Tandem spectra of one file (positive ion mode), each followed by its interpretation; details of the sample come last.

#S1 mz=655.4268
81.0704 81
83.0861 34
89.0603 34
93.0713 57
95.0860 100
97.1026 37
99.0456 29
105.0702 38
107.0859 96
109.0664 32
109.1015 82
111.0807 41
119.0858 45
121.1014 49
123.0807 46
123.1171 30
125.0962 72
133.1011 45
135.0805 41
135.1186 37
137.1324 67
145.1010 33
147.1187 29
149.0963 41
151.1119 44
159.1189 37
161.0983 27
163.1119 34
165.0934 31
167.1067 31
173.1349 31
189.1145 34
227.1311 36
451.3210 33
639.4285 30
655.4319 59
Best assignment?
By mass alone: 163.1119 C11H15O+, 151.1119 C10H15O+, 149.0963 C10H13O+, 145.1010 C11H13+, 137.1324 C10H17+, 135.0805 C9H11O+, 133.1011 C10H13+, 125.0962 C8H13O+, 123.1171 C9H15+, 123.0807 C8H11O+, 121.1014 C9H13+, 119.0858 C9H11+, 111.0807 C7H11O+, 109.1015 C8H13+, 107.0859 C8H11+, 105.0702 C8H9+, 95.0860 C7H11+, 89.0603 C4H9O2+, 83.0861 C6H11+, 81.0704 C6H9+. Possible markers: 89.0603 (polyethylene glycol unit). No confident formula. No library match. Elutes at 313 s.

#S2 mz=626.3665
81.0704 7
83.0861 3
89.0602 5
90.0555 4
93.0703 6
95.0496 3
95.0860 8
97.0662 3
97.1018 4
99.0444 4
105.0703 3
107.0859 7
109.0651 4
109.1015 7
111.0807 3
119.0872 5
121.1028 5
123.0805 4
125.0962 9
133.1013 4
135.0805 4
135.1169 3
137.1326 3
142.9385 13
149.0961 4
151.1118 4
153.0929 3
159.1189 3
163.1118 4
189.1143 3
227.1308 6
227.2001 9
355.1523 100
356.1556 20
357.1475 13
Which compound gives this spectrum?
By mass alone: 125.0962 C8H13O+, 109.1015 C8H13+, 107.0859 C8H11+, 95.0860 C7H11+, 93.0703 C7H9+, 81.0704 C6H9+. No confident formula. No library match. Elutes at 313 s.

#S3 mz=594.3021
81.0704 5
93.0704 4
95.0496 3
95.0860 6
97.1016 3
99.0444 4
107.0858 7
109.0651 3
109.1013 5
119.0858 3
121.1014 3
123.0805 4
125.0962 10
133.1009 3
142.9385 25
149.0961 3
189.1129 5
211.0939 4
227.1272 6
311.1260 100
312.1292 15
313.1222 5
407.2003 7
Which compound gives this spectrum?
By mass alone: 125.0962 C8H13O+, 107.0858 C8H11+, 95.0860 C7H11+. No confident formula. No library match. Elutes at 300 s.

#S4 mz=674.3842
79.0548 13 C6H7+
81.0704 27 C6H9+
83.0505 17
83.0862 20 C6H11+
85.0654 14 C5H9O+
93.0713 33
95.0495 16 C6H7O+
95.0860 35 C7H11+
97.1016 38 C7H13+
99.0446 21 C5H7O2+
105.0704 17 C8H9+
107.0859 46 C8H11+
109.0652 20 C7H9O+
109.1016 29 C8H13+
111.0820 16
118.0864 22 C5H12NO2+
119.0871 20
121.1013 33 C9H13+
123.0821 22
125.0962 67 C8H13O+
133.1012 24 C10H13+
135.0805 19 C9H11O+
135.1185 16
145.1012 17 C11H13+
147.1168 15 C11H15+
149.0599 19 C9H9O2+
149.0965 19 C10H13O+
151.1119 19 C10H15O+
153.0930 22
161.0981 15
163.1117 19 C11H15O+
167.1089 17
189.1146 58
227.1272 100
397.2227 17
469.2422 19
Annotation?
Ion formula probably C31H53N7NaO8+. The call may need more than this one scan. Elutes at 301 s.

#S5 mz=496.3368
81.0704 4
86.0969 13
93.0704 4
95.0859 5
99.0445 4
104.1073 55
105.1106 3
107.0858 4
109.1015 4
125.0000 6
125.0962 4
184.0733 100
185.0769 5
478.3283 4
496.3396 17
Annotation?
By mass alone: 104.1073 C5H14NO+, 86.0969 C5H12N+. Possible markers: 104.1073 (choline). No confident formula. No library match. Elutes at 311 s.

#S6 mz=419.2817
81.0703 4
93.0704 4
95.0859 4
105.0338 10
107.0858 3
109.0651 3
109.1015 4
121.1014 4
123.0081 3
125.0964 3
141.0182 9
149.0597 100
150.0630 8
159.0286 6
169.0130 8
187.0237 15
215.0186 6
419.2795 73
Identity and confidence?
Ranked ion formulas (unconfirmed): C22H43O5S+, score 0.21. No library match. Elutes at 302 s.

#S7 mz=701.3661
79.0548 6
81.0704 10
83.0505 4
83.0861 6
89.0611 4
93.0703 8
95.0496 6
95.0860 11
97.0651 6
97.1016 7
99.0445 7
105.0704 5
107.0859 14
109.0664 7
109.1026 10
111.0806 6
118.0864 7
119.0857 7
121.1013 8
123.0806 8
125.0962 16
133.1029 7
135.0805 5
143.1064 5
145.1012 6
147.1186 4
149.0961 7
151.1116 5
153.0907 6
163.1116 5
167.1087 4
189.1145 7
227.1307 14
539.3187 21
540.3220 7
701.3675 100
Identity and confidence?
By mass alone: 163.1116 C11H15O+, 151.1116 C10H15O+, 149.0961 C10H13O+, 145.1012 C11H13+, 135.0805 C9H11O+, 125.0962 C8H13O+, 123.0806 C8H11O+, 121.1013 C9H13+, 119.0857 C9H11+, 118.0864 C5H12NO2+, 111.0806 C7H11O+, 107.0859 C8H11+, 105.0704 C8H9+, 99.0445 C5H7O2+, 97.1016 C7H13+, 97.0651 C6H9O+, 95.0860 C7H11+, 95.0496 C6H7O+, 93.0703 C7H9+, 83.0861 C6H11+, 81.0704 C6H9+, 79.0548 C6H7+. No confident formula. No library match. Elutes at 300 s.

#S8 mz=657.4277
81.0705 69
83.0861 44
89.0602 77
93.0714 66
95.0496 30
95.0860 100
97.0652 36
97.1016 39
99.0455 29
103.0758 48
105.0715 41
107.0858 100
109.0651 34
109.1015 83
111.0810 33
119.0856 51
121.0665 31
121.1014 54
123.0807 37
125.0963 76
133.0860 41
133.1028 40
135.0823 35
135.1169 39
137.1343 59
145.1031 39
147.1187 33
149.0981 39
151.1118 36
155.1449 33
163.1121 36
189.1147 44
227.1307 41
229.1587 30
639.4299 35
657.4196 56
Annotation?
By mass alone: 163.1121 C11H15O+, 151.1118 C10H15O+, 135.1169 C10H15+, 133.0860 C6H13O3+, 125.0963 C8H13O+, 123.0807 C8H11O+, 121.1014 C9H13+, 119.0856 C9H11+, 111.0810 C7H11O+, 109.1015 C8H13+, 109.0651 C7H9O+, 107.0858 C8H11+, 103.0758 C5H11O2+, 97.1016 C7H13+, 97.0652 C6H9O+, 95.0860 C7H11+, 95.0496 C6H7O+, 89.0602 C4H9O2+, 83.0861 C6H11+, 81.0705 C6H9+. Possible markers: 133.0860 (polyethylene glycol unit), 89.0602 (polyethylene glycol unit). No confident formula. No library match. Elutes at 312 s.

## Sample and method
Organism: Homo sapiens
Instrument: Q Exactive
Preparation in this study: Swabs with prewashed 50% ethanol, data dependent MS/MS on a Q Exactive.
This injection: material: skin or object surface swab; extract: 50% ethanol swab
Title: MS Group 4 Person 4.1 through 4.4
